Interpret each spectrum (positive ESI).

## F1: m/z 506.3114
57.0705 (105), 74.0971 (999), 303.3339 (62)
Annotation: Best ion formula, uncertain: C28H44NO7+. This scan alone may not settle the call. (p = 0.77). Retention 474 s.
Fragment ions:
57.0705 C4H9+
74.0971 C4H12N+

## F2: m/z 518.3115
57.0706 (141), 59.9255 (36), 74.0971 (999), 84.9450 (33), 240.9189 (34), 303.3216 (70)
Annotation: Low-mass fragments fit 74.0971 C4H12N+. Ranked ion formulas (unconfirmed): C29H44NO7+ 0.26. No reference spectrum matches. Retention 490 s.

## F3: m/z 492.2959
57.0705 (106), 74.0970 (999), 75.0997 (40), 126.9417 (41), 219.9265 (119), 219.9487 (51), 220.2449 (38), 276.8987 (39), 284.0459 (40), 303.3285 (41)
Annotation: Low-mass fragments fit 74.0970 C4H12N+, 57.0705 C4H9+. Ranked ion formulas (unconfirmed): C27H42NO7+ 0.34. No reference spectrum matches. Retention 506 s.

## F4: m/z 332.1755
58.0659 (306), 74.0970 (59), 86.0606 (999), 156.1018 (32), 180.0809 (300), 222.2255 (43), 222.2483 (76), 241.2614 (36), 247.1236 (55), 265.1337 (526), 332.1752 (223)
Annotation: Low-mass fragments fit 86.0606 C4H8NO+, 74.0970 C4H12N+. No formula scored well. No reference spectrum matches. Retention 542 s.

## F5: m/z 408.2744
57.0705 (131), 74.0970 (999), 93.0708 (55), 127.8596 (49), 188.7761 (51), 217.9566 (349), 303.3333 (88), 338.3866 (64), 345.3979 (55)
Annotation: Best ion formula, uncertain: C23H38NO5+. This scan alone may not settle the call. (p = 0.81). Retention 502 s.
Fragment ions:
57.0705 C4H9+
74.0970 C4H12N+
93.0708 C7H9+

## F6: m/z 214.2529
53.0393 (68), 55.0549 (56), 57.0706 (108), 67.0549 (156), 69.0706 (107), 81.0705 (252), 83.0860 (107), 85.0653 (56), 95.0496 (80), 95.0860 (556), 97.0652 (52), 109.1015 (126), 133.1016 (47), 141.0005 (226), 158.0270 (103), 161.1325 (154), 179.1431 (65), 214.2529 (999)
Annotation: Best ion formula, uncertain: C14H32N+. Retention 471 s.

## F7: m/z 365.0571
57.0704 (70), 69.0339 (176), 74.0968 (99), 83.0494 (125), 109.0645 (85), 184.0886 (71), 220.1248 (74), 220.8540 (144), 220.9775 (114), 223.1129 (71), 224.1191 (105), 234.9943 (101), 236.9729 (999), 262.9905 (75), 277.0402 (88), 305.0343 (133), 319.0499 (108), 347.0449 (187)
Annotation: Low-mass fragments fit 83.0494 C5H7O+, 74.0968 C4H12N+, 69.0339 C4H5O+, 57.0704 C4H9+. No formula scored well. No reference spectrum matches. Retention 523 s.

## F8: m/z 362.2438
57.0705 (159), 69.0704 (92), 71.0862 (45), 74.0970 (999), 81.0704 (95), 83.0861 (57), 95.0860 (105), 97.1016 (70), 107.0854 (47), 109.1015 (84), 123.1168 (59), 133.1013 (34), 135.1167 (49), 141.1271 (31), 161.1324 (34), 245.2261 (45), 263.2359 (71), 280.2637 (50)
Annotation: Ranked ion formulas (unconfirmed): C20H32N3O3+ 0.68. The first would be C20H31N3O3 as [M+H]+. If C20H32N3O3+: assigned ions: 135.1167 C10H15+, 123.1168 C9H15+, 109.1015 C8H13+, 107.0854 C8H11+, 97.1016 C7H13+, 95.0860 C7H11+, 83.0861 C6H11+, 81.0704 C6H9+, 74.0970 C4H12N+, 71.0862 C5H11+, 69.0704 C5H9+, 57.0705 C4H9+. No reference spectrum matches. Retention 504 s.

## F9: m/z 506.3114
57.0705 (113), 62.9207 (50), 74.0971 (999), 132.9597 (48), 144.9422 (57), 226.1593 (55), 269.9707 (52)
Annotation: Best ion formula, uncertain: C28H44NO7+. (p = 0.51). Retention 536 s.
Fragment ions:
57.0705 C4H9+
74.0971 C4H12N+
226.1593 C16H20N+

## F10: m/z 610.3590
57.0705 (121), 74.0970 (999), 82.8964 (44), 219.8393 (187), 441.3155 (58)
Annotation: Low-mass fragments fit 74.0970 C4H12N+, 57.0705 C4H9+. No formula scored well. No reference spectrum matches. Retention 488 s.

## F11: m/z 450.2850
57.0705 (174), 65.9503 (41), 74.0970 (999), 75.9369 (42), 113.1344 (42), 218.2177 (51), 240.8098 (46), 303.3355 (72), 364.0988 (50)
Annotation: Best ion formula, uncertain: C25H40NO6+. This scan alone may not settle the call. (p = 0.70). Retention 524 s.
Fragment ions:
57.0705 C4H9+
74.0970 C4H12N+

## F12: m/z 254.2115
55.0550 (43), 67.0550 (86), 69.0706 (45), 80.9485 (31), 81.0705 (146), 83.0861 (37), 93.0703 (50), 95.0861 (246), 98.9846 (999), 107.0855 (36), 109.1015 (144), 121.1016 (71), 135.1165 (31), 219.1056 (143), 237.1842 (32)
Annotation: The ion is C15H28NO2+. Much of the strong signal is not assigned to this ion. Retention 523 s.

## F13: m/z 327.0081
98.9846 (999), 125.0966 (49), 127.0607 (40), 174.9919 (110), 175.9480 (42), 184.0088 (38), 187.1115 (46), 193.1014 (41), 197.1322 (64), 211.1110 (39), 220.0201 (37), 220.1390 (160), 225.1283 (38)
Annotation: C9H19Cl3O4P+; most likely C9H18Cl3O4P as [M+H]+. No structure assigned. Retention 537 s.

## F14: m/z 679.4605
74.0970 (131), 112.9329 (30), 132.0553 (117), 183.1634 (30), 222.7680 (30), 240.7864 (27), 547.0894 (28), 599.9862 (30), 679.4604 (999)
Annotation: The ion is C33H68NaO12+. Another ion of the same compound would help confirm this. Retention 532 s.

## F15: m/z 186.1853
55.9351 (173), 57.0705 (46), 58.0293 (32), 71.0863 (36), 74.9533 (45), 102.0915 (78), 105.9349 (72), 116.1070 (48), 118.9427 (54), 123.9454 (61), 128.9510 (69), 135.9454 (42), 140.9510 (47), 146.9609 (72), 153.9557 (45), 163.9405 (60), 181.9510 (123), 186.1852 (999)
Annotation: The ion is C11H24NO+. Retention 530 s.

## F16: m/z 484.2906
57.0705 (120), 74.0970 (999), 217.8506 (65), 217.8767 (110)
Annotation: Best ion formula, uncertain: C25H42NO8+. This scan alone may not settle the call. (p = 0.71). Retention 466 s.
Fragment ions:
57.0705 C4H9+
74.0970 C4H12N+

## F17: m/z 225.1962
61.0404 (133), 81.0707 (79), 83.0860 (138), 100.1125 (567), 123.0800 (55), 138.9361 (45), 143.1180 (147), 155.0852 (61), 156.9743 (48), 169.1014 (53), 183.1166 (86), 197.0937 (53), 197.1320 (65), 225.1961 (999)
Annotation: Likely Dicyclohexylurea, O=C(NC1CCCCC1)NC1CCCCC1 (C13H24N2O, [M+H]+). Class: Organic carbonic acids and derivatives. (p = 0.82). Retention 475 s.
Fragment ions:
81.0707 C6H9+
83.0860 C6H11+ (piece *C1CCCCC1)
100.1125 C6H14N+ (piece *NC1CCCCC1)
123.0800 C8H11O+
143.1180 C7H15N2O+ (piece *NC(=O)NC1CCCCC1)
225.1961 precursor
Chance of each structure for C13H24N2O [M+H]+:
Dicyclohexylurea, O=C(NC1CCCCC1)NC1CCCCC1, p=0.82
none of these, p=0.18

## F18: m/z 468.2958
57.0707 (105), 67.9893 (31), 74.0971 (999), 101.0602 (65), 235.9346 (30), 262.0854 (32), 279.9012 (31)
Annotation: Low-mass fragments fit 101.0602 C5H9O2+, 74.0971 C4H12N+. Ranked ion formulas (unconfirmed): C25H42NO7+ 0.45. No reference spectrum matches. Retention 472 s.

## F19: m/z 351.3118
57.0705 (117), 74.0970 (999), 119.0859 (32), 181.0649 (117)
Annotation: Ranked ion formulas (unconfirmed): C20H39N4O+ 0.76. The first would be C20H38N4O as [M+H]+. If C20H39N4O+: fragment formulas: 74.0970 C4H12N+, 57.0705 C4H9+. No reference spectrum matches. Retention 471 s.

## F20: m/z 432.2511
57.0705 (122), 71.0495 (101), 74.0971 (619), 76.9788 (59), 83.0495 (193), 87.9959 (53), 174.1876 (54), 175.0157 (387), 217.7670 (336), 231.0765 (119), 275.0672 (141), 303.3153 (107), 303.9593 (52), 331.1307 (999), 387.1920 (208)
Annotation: Low-mass fragments fit 83.0495 C5H7O+, 74.0971 C4H12N+, 71.0495 C4H7O+, 57.0705 C4H9+. Ranked ion formulas (unconfirmed): C21H39NO6P+ 0.49. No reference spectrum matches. Retention 544 s.

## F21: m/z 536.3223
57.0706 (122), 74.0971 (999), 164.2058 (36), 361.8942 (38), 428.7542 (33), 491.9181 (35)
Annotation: Low-mass fragments fit 74.0971 C4H12N+. Ranked ion formulas (unconfirmed): C29H46NO8+ 0.29. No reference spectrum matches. Retention 504 s.

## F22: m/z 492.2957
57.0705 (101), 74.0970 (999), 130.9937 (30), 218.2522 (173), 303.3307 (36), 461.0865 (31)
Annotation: Low-mass fragments fit 74.0970 C4H12N+, 57.0705 C4H9+. Ranked ion formulas (unconfirmed): C27H42NO7+ 0.43. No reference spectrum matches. Retention 481 s.

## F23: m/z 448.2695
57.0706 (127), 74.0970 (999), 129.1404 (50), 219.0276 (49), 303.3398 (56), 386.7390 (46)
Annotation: Low-mass fragments fit 74.0970 C4H12N+. Ranked ion formulas (unconfirmed): C25H38NO6+ 0.25. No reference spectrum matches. Retention 510 s.

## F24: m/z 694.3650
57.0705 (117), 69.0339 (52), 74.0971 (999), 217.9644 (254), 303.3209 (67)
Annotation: Low-mass fragments fit 74.0971 C4H12N+, 69.0339 C4H5O+, 57.0705 C4H9+. No formula scored well. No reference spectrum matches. Retention 495 s.

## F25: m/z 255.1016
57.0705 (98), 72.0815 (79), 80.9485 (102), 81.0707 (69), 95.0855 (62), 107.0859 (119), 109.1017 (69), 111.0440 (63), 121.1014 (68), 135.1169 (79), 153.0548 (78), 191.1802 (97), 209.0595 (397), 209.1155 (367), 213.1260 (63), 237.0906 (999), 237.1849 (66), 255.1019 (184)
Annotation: Best ion formula, uncertain: C16H15O3+. Another ion of the same compound would help confirm this. Retention 515 s.

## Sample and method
Source given for the study: environmental samples
Instrument: Q Exactive
Preparation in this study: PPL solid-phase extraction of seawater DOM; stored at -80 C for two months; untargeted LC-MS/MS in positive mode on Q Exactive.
Sample metadata: material: seawater dissolved organic matter (PPL extract); setting: CTD cast seawater; method: LC-MS/MS positive mode, Q Exactive
Title: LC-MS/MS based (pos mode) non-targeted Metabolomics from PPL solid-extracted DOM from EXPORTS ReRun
Tags: dom, EXPORTS, Marine Metabolomics
Accession: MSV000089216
